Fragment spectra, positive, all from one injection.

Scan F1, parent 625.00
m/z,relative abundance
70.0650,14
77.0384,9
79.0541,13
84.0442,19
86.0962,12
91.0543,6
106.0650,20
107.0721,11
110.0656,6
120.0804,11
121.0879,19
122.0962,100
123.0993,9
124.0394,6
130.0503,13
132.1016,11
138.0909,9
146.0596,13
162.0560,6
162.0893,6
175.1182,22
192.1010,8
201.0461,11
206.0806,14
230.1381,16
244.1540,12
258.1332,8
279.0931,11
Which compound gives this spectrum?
Reads as inorganic or metal-containing ion. This scan alone may not settle the call. Retention 0.5 min.

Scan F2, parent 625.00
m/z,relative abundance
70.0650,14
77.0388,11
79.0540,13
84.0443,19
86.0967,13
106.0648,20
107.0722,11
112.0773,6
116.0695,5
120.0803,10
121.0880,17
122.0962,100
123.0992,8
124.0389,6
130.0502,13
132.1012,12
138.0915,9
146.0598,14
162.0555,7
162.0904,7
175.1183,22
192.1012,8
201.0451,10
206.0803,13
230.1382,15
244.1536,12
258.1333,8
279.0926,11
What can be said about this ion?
Reads as inorganic or metal-containing ion. This scan alone may not settle the call. Retention 0.5 min.

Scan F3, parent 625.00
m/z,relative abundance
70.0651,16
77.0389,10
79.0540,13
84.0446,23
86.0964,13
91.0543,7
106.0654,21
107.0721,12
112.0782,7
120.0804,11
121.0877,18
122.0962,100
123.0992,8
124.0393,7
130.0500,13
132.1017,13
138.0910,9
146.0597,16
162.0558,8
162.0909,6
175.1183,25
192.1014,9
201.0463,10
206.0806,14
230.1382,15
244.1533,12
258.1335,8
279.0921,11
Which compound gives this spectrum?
Reads as inorganic or metal-containing ion. This scan alone may not settle the call. Retention 0.5 min.

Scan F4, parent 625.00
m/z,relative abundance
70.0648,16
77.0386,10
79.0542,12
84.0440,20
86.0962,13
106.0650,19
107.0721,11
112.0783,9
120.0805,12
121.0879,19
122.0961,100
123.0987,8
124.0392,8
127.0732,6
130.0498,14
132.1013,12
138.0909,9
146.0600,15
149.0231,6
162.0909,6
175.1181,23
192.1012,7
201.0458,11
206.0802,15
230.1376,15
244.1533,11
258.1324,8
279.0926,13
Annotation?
Reads as inorganic or metal-containing ion. This scan alone may not settle the call. Retention 0.5 min.

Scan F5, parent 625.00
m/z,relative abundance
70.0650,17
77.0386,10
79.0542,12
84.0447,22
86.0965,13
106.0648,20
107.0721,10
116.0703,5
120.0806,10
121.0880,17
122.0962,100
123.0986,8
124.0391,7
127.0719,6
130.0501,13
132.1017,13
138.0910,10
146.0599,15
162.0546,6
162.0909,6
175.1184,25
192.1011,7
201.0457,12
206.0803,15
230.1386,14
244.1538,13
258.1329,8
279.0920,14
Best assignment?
Reads as inorganic or metal-containing ion. This scan alone may not settle the call. Retention 0.6 min.

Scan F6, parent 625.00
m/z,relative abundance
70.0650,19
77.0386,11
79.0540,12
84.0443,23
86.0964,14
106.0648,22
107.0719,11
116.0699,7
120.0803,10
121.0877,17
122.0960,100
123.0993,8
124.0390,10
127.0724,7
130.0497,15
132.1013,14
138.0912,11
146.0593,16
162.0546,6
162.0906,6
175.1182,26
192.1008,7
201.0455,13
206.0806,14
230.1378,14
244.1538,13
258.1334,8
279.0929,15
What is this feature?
Reads as inorganic or metal-containing ion. This scan alone may not settle the call. Retention 0.6 min.

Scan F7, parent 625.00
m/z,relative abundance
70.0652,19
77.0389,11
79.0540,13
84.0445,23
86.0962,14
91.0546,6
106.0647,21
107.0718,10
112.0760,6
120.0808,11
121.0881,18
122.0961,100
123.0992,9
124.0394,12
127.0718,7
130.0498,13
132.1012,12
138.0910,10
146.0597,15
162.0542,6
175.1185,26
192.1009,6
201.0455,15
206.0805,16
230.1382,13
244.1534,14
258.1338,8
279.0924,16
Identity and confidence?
Reads as inorganic or metal-containing ion. This scan alone may not settle the call. Retention 0.6 min.

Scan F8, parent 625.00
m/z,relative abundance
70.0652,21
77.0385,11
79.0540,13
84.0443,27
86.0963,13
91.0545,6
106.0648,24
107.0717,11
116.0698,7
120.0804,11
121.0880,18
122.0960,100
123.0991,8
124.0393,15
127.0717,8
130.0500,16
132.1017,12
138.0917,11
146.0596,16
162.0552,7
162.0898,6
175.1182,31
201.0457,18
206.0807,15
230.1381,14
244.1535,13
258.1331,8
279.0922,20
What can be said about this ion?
Reads as inorganic or metal-containing ion. This scan alone may not settle the call. Retention 0.6 min.

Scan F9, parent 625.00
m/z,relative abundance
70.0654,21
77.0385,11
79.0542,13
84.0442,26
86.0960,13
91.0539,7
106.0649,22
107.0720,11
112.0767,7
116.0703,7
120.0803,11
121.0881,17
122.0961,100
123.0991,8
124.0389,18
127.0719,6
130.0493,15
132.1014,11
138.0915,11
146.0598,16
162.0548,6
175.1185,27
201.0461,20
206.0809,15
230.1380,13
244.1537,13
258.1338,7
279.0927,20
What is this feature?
Reads as inorganic or metal-containing ion. This scan alone may not settle the call. Retention 0.6 min.

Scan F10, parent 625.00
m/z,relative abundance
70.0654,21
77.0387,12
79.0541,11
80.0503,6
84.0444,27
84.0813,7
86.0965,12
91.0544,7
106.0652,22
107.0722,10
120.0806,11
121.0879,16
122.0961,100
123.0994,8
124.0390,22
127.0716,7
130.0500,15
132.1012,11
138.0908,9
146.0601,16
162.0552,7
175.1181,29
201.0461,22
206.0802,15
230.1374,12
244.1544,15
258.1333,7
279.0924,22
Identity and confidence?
Reads as inorganic or metal-containing ion. This scan alone may not settle the call. Retention 0.6 min.

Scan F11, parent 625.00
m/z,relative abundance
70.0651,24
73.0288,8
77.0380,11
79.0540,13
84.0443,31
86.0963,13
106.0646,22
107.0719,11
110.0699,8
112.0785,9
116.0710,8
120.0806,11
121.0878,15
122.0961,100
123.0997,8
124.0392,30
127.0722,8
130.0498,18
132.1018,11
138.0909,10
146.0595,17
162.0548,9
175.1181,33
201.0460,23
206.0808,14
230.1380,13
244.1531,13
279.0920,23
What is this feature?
Reads as inorganic or metal-containing ion. This scan alone may not settle the call. Retention 0.6 min.

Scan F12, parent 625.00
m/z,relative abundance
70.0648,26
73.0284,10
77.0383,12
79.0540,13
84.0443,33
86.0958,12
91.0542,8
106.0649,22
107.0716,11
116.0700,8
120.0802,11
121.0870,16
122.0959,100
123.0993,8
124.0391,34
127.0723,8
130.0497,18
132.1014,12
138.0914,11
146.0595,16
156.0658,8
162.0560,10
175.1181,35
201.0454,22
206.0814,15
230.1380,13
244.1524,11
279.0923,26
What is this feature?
Reads as inorganic or metal-containing ion. This scan alone may not settle the call. Retention 0.6 min.

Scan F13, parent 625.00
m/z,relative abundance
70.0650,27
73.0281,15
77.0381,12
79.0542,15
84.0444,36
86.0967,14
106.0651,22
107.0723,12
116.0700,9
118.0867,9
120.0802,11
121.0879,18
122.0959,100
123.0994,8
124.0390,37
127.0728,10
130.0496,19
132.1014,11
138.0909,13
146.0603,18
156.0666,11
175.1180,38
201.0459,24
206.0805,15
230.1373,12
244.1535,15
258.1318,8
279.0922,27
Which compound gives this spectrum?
Reads as inorganic or metal-containing ion. This scan alone may not settle the call. Retention 0.6 min.

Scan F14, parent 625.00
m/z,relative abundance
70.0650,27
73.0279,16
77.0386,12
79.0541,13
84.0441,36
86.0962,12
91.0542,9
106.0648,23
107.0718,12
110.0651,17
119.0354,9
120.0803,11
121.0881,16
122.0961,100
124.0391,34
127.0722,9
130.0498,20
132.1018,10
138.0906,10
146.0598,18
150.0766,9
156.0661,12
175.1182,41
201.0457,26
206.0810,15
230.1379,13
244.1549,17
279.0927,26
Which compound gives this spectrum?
Reads as inorganic or metal-containing ion. This scan alone may not settle the call. Retention 0.6 min.

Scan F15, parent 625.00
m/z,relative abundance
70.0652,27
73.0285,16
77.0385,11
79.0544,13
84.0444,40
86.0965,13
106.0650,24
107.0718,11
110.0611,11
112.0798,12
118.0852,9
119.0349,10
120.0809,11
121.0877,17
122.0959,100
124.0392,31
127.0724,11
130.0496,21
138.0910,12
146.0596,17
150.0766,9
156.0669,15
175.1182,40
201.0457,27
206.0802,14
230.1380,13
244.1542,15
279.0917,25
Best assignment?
Reads as inorganic or metal-containing ion. This scan alone may not settle the call. Retention 0.6 min.

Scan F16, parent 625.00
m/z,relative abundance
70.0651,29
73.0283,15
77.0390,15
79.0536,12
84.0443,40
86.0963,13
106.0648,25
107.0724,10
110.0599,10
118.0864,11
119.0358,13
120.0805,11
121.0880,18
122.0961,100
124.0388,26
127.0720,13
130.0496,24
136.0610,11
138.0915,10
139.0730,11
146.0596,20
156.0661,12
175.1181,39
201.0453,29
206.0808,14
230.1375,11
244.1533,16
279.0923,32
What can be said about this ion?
Reads as inorganic or metal-containing ion. This scan alone may not settle the call. Retention 0.6 min.

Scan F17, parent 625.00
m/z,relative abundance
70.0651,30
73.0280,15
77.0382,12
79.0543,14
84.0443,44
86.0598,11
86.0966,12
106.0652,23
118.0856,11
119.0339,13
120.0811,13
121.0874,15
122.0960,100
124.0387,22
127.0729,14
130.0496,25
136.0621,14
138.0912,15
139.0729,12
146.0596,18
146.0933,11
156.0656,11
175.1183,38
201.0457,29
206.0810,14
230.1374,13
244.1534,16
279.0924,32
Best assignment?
Reads as inorganic or metal-containing ion. This scan alone may not settle the call. Retention 0.6 min.

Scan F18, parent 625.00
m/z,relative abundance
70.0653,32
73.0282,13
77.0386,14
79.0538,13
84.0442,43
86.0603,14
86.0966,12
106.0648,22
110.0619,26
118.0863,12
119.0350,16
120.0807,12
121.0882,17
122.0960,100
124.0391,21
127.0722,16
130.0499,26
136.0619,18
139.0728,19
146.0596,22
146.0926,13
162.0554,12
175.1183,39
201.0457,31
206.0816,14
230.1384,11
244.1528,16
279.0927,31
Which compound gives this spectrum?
Reads as inorganic or metal-containing ion. This scan alone may not settle the call. Retention 0.6 min.

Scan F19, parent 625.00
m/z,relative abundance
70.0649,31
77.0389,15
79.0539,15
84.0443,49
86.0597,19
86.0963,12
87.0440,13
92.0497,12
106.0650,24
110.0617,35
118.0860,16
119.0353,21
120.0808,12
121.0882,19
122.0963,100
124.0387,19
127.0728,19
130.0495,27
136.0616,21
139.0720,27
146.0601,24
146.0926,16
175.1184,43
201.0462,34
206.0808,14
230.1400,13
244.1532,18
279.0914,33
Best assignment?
Reads as inorganic or metal-containing ion. This scan alone may not settle the call. Retention 0.6 min.

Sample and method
Source given for the study: cover crops
Setting: hydroponic
Material: root exudate
Method: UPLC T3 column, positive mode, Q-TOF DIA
Title: CoverCrop RootExudates LCMS/MS DIA
